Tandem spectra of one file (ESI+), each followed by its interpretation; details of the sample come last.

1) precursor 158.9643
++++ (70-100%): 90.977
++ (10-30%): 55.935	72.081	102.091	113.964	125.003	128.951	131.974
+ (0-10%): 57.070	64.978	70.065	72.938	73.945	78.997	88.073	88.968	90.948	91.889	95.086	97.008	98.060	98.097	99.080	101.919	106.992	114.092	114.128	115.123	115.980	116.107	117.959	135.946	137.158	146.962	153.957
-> Likely inorganic or metal-containing ion. A better scan would help confirm this. Retention 5.2 min.

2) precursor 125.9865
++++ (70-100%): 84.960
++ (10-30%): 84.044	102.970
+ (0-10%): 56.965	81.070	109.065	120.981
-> Reads as calcium adduct ion (CaC3H4NO2+). Retention 5.2 min.

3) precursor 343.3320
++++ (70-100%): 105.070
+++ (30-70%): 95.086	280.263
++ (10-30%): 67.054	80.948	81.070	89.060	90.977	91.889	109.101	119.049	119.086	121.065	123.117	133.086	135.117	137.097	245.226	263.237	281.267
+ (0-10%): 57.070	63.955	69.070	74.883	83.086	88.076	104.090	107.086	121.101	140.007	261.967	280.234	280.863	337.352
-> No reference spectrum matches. No confident formula. Fragments with one fitting formula: 137.097 C9H13O+, 135.117 C10H15+, 133.086 C6H13O3+, 123.117 C9H15+, 121.101 C9H13+, 121.065 C8H9O+, 119.086 C9H11+, 109.101 C8H13+, 107.086 C8H11+, 105.070 C8H9+, 95.086 C7H11+, 89.060 C4H9O2+, 88.076 C4H10NO+, 83.086 C6H11+, 81.070 C6H9+, 69.070 C5H9+, 67.054 C5H7+, 57.070 C4H9+. Possible markers: 133.086 (polyethylene glycol unit), 89.060 (polyethylene glycol unit). Retention 5.2 min.

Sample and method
Sample origin: Homo sapiens
Acquired on: Q Exactive
Material: stool
Method: positive mode, Q Exactive
Clinical group: schizophrenia
Data set: Schizophrenia and aging study
